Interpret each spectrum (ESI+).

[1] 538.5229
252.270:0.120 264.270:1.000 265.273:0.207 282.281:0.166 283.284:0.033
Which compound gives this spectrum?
A weak lead: Cer 34:1;O2, C34H67NO3, [M+H]+. A better scan would help confirm this. RT = 10.8 min.
Assigned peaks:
  282.281 C18H36NO+
  264.270 C18H34N+
  252.270 C17H34N+

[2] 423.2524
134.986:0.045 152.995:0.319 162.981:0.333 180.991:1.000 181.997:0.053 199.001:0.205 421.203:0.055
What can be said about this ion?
Likely formula C20H39O7P ([M+H]+, ion C20H40O7P+). A better scan would help confirm this. RT = 10.3 min.
Chance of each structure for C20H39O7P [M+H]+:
  dibutyl 2-dibutoxyphosphorylbutanedioate, CCCCOC(=O)CC(C(=O)OCCCC)P(=O)(OCCCC)OCCCC: 0.30
  (1,4-dioctoxy-1,4-dioxobutan-2-yl)phosphonic acid, CCCCCCCCOC(=O)CC(C(=O)OCCCCCCCC)P(=O)(O)O: 0.11
  none of these: 0.59
Assigned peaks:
  180.991 C4H6O6P+
  162.981 C4H4O5P+
  152.995 C3H6O5P+
  134.986 C3H4O4P+

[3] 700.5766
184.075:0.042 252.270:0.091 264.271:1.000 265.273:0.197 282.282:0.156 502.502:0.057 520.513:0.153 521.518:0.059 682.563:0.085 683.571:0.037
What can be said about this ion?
A weak lead: HexCer 34:1;O2, C40H77NO8, [M+H]+. RT = 10.0 min.
Assigned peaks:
  682.563 C40H76NO7+ (H2O lost)
  520.513 C34H66NO2+
  502.502 C34H64NO+
  282.282 C18H36NO+
  264.271 C18H34N+
  252.270 C17H34N+
  184.075 C12H10NO+

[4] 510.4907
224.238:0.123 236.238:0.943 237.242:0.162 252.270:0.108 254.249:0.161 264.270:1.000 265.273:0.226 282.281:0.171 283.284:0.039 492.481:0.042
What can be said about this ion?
A weak lead: Cer 32:1;O2, C32H63NO3, [M+H]+. RT = 10.2 min.
Assigned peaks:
  492.481 C32H62NO2+ (H2O lost)
  282.281 C18H36NO+
  264.270 C18H34N+
  254.249 C16H32NO+
  252.270 C17H34N+
  236.238 C16H30N+
  224.238 C15H30N+

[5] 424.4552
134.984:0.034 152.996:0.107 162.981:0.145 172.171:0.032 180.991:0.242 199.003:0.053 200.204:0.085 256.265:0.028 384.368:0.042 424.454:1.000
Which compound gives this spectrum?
Composition C28H58NO+; not identified further. A better scan would help confirm this. RT = 10.9 min

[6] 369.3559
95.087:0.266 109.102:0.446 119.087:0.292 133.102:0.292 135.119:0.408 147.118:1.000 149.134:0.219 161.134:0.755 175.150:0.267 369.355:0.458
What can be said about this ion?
Likely formula C27H48O2 ([M+H-2H2O]+, ion C27H45+). A better scan would help confirm this. RT = 10.5 min.
Chance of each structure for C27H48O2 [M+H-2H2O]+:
  5-beta-cholestan-3-beta,6-beta-diol, CC(C)CCCC(C)C1CCC2C3CC(O)C4CC(O)CCC4(C)C3CCC12C: 0.10
  CC(C)CCCC(C)C1CCC2C3CCC4CC(O)CC(O)C4(C)C3CCC12C: 0.05
  5beta-cholestane-3alpha,7alpha-diol, CC(C)CCCC(C)C1CCC2C3C(O)CC4CC(O)CCC4(C)C3CCC12C: 0.04
  5alpha-Hydroxycholesterol, CC(C)CCCC(C)C1CCC2C3CCC4(O)CC(O)CCC4(C)C3CCC12C: 0.04
  none of these: 0.77
Assigned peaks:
  369.355 precursor
  175.150 C13H19+
  161.134 C12H17+
  149.134 C11H17+
  147.118 C11H15+
  135.119 C10H15+
  133.102 C10H13+
  119.087 C9H11+
  109.102 C8H13+
  95.087 C7H11+

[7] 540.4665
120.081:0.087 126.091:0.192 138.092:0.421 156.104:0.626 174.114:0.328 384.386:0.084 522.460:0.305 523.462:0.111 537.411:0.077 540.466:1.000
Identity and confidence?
Likely the lipid Cer 32:2;O4 (C32H61NO5, [M+H]+). A better scan would help confirm this. RT = 9.4 min.
Assigned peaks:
  540.466 precursor
  522.460 C32H60NO4+ (H2O lost)
  384.386 C24H50NO2+
  174.114 C8H16NO3+
  156.104 C8H14NO2+
  138.092 C8H12NO+
  126.091 C7H12NO+
  120.081 C8H10N+

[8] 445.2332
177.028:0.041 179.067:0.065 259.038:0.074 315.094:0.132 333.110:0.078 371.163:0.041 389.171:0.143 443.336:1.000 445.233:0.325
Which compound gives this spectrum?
Best ion formula, uncertain: C20H39NaO7P+. Much of the strong signal is not assigned to this ion. RT = 11.4 min

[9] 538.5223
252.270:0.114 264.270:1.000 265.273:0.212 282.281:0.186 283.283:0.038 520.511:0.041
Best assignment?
Likely the lipid Cer 34:1;O2 (C34H67NO3, [M+H]+). RT = 10.8 min.
Assigned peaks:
  520.511 C34H66NO2+ (H2O lost)
  282.281 C18H36NO+
  264.270 C18H34N+
  252.270 C17H34N+

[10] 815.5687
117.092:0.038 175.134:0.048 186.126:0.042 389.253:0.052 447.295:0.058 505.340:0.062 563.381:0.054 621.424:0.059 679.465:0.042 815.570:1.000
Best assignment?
Best ion formula, uncertain: C46H81NaO8P+. Another ion of the same compound would help confirm this. RT = 9.8 min.
Assigned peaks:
  815.570 precursor
  563.381 C31H57NaO5P+
  505.340 C28H51NaO4P+
  175.134 C9H19O3+
  117.092 C6H13O2+

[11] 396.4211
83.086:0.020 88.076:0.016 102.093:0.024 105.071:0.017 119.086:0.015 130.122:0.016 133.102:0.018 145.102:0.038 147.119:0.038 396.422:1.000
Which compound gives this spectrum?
Best ion formula, uncertain: C26H54NO+. A better scan would help confirm this. RT = 11.0 min

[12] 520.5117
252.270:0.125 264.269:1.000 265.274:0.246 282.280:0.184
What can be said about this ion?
Likely the lipid Cer 34:1;O2 (C34H67NO3, [M+H-H2O]+). RT = 10.8 min.
Assigned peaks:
  282.280 C18H36NO+
  264.269 C18H34N+
  252.270 C17H34N+

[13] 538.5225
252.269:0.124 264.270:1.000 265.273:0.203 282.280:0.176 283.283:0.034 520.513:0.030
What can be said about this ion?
Likely the lipid Cer 34:1;O2 (C34H67NO3, [M+H]+). RT = 10.8 min.
Assigned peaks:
  282.280 C18H36NO+
  264.270 C18H34N+
  252.269 C17H34N+

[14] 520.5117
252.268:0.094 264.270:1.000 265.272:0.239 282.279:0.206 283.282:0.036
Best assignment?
Likely the lipid Cer 34:1;O2 (C34H67NO3, [M+H-H2O]+). RT = 10.8 min.
Assigned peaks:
  282.279 C18H36NO+
  264.270 C18H34N+
  252.268 C17H34N+

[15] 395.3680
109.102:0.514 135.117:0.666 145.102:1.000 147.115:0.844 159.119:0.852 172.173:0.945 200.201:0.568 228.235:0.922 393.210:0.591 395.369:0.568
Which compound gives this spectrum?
Likely formula C29H50O2 ([M+H-2H2O]+, ion C29H47+). Class: Steroids and steroid derivatives. A better scan would help confirm this. RT = 10.3 min.
Assigned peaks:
  395.369 precursor
  159.119 C12H15+
  145.102 C11H13+
  135.117 C10H15+
  109.102 C8H13+

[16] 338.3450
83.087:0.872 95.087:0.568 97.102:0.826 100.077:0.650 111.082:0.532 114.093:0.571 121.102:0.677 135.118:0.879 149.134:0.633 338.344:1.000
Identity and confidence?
A weak lead: FA 22:1 amide, C22H43NO, [M+H]+. RT = 9.2 min.
Assigned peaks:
  338.344 precursor
  149.134 C11H17+
  135.118 C10H15+
  121.102 C9H13+
  114.093 C6H12NO+
  111.082 C7H11O+
  100.077 C5H10NO+
  97.102 C7H13+
  95.087 C7H11+
  83.087 C6H11+

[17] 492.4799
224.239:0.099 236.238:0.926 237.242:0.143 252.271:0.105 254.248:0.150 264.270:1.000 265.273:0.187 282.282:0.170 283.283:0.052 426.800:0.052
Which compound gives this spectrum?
A weak lead: Cer 32:1;O2, C32H63NO3, [M+H-H2O]+. RT = 10.2 min.
Assigned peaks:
  282.282 C18H36NO+
  264.270 C18H34N+
  254.248 C16H32NO+
  252.271 C17H34N+
  236.238 C16H30N+
  224.239 C15H30N+

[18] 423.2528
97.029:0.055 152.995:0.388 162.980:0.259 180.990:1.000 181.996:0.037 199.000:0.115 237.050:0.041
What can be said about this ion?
Likely formula C20H39O7P ([M+H]+, ion C20H40O7P+). A better scan would help confirm this. RT = 10.3 min.
Chance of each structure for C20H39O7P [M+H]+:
  dibutyl 2-dibutoxyphosphorylbutanedioate, CCCCOC(=O)CC(C(=O)OCCCC)P(=O)(OCCCC)OCCCC: 0.30
  (1,4-dioctoxy-1,4-dioxobutan-2-yl)phosphonic acid, CCCCCCCCOC(=O)CC(C(=O)OCCCCCCCC)P(=O)(O)O: 0.11
  none of these: 0.59
Assigned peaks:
  199.000 C4H8O7P+
  180.990 C4H6O6P+
  162.980 C4H4O5P+
  152.995 C3H6O5P+
  97.029 C5H5O2+

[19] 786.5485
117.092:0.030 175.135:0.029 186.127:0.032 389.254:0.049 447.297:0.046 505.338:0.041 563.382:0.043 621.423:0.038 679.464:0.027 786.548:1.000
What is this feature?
Best ion formula, uncertain: C44H78NNaO7P+. Another ion of the same compound would help confirm this. RT = 9.7 min

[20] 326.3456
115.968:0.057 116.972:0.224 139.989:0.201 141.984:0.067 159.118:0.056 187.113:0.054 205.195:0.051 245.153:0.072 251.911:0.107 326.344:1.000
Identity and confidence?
Best ion formula, uncertain: C21H44NO+. A better scan would help confirm this. RT = 9.5 min

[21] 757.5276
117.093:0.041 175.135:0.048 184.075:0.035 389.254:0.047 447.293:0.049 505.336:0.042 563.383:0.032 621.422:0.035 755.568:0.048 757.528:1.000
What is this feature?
Best ion formula, uncertain: C42H75N2NaO6P+. Another ion of the same compound would help confirm this. RT = 9.4 min.
Assigned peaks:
  757.528 precursor
  117.093 C6H13O2+

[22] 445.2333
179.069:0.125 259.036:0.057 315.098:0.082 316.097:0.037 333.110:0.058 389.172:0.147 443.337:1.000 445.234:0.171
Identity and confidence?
Best ion formula, uncertain: C20H39NaO7P+. Much of the strong signal is not assigned to this ion. RT = 11.2 min

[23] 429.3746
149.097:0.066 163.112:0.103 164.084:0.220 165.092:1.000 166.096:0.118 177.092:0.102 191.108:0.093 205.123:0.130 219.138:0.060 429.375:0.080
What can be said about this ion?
Likely formula C29H48O2 ([M+H]+, ion C29H49O2+). Class: Prenol lipids. RT = 10.6 min.
Chance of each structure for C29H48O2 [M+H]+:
  C=C(C)CCCC(C)CCCC(C)CCCC1(C)CCc2c(C)c(O)c(C)c(C)c2O1: 0.30
  C=C(C)C(CCC(C)CCCC(C)C)CCC1(C)CCc2c(C)c(O)c(C)c(C)c2O1: 0.03
  none of these: 0.67
Assigned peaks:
  429.375 precursor
  219.138 C14H19O2+
  205.123 C13H17O2+
  191.108 C12H15O2+
  177.092 C11H13O2+
  165.092 C10H13O2+
  163.112 C11H15O+
  149.097 C10H13O+

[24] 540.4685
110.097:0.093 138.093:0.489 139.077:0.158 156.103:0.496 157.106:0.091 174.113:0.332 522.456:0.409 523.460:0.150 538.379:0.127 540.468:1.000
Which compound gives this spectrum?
Likely the lipid Cer 32:2;O4 (C32H61NO5, [M+H]+). A better scan would help confirm this. RT = 9.5 min.
Assigned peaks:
  540.468 precursor
  522.456 C32H60NO4+ (H2O lost)
  174.113 C8H16NO3+
  156.103 C8H14NO2+
  139.077 C8H11O2+
  138.093 C8H12NO+
  110.097 C7H12N+

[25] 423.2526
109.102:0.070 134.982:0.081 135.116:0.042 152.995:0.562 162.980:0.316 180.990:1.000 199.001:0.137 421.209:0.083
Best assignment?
Likely formula C20H39O7P ([M+H]+, ion C20H40O7P+). A better scan would help confirm this. RT = 10.2 min.
Chance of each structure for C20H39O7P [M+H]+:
  dibutyl 2-dibutoxyphosphorylbutanedioate, CCCCOC(=O)CC(C(=O)OCCCC)P(=O)(OCCCC)OCCCC: 0.30
  (1,4-dioctoxy-1,4-dioxobutan-2-yl)phosphonic acid, CCCCCCCCOC(=O)CC(C(=O)OCCCCCCCC)P(=O)(O)O: 0.11
  none of these: 0.59
Assigned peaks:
  199.001 C4H8O7P+
  180.990 C4H6O6P+
  162.980 C4H4O5P+
  152.995 C3H6O5P+
  135.116 C10H15+
  109.102 C8H13+

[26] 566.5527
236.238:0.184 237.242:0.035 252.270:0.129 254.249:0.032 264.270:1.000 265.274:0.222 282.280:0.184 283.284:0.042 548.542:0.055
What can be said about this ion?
A weak lead: Cer 36:1;O2, C36H71NO3, [M+H]+. RT = 11.5 min.
Assigned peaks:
  548.542 C36H70NO2+ (H2O lost)
  282.280 C18H36NO+
  264.270 C18H34N+
  252.270 C17H34N+
  236.238 C16H30N+

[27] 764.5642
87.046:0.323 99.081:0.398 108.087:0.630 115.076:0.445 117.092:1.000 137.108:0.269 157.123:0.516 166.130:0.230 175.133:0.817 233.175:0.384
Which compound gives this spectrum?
Likely the lipid PC O-36:6 (C44H78NO7P, [M+H]+). A better scan would help confirm this. RT = 9.6 min.
Assigned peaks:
  233.175 C12H25O4+
  175.133 C9H19O3+
  157.123 C9H17O2+
  117.092 C6H13O2+
  115.076 C6H11O2+
  99.081 C6H11O+
  87.046 C4H7O2+

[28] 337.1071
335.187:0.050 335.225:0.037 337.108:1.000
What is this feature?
Best ion formula, uncertain: C18H18NaO5+. A better scan would help confirm this. RT = 9.6 min

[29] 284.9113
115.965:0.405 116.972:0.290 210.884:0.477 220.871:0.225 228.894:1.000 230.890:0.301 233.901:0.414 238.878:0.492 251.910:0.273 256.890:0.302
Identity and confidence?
Likely inorganic or metal-containing ion. RT = 11.4 min

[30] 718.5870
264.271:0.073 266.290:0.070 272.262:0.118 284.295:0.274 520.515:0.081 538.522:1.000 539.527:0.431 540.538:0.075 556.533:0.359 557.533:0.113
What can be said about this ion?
A weak lead: HexCer 34:0;O3, C40H79NO9, [M+H]+. RT = 10.0 min.
Assigned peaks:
  557.533 C38H69O2+
  556.533 C34H70NO4+
  540.538 C34H70NO3+
  538.522 C34H68NO3+
  520.515 C34H66NO2+
  284.295 C18H38NO+
  272.262 C16H34NO2+
  264.271 C18H34N+

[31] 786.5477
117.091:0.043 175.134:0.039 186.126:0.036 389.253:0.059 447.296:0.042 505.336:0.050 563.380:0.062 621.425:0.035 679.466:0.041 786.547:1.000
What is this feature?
Best ion formula, uncertain: C44H78NNaO7P+. Another ion of the same compound would help confirm this. RT = 9.6 min.
Assigned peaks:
  786.547 precursor
  186.126 C11H17NNa+
  175.134 C9H19O3+
  117.091 C6H13O2+

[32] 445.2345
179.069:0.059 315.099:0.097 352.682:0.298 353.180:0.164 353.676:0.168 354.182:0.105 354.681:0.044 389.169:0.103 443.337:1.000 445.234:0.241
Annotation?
Composition C20H39NaO7P+; not identified further. Another ion of the same compound would help confirm this. Much of the strong signal is not assigned to this ion. RT = 11.3 min

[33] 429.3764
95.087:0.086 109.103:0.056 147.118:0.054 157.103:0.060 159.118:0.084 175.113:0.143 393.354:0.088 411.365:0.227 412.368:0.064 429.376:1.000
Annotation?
[M+H]+ of C29H48O2; a weak lead is CCC(CCC(C)C1CCC2C3C(=O)C=C4CC(O)CCC4(C)C3CCC12C)C(C)C or something close to it. RT = 9.4 min.
Chance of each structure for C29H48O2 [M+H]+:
  CCC(CCC(C)C1CCC2C3C(=O)C=C4CC(O)CCC4(C)C3CCC12C)C(C)C: 0.35
  CCC(CCC(C)C1CCC2C3C(C=O)=C4CC(O)CCC4(C)C3CCC12C)C(C)C: 0.07
  Stigmastane-3,6-dione, CCC(CCC(C)C1CCC2C3CC(=O)C4CC(=O)CCC4(C)C3CCC12C)C(C)C: 0.05
  none of these: 0.53
Assigned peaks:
  429.376 precursor
  411.365 C29H47O+ (H2O lost)
  393.354 C29H45+ (2 H2O lost)
  175.113 C12H15O+
  159.118 C12H15+
  157.103 C12H13+
  147.118 C11H15+
  109.103 C8H13+
  95.087 C7H11+

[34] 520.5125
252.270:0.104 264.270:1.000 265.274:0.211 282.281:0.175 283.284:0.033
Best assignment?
Likely the lipid Cer 34:1;O2 (C34H67NO3, [M+H-H2O]+). RT = 10.8 min.
Assigned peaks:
  282.281 C18H36NO+
  264.270 C18H34N+
  252.270 C17H34N+

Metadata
Species: Homo sapiens
Instrument: maXis
Preparation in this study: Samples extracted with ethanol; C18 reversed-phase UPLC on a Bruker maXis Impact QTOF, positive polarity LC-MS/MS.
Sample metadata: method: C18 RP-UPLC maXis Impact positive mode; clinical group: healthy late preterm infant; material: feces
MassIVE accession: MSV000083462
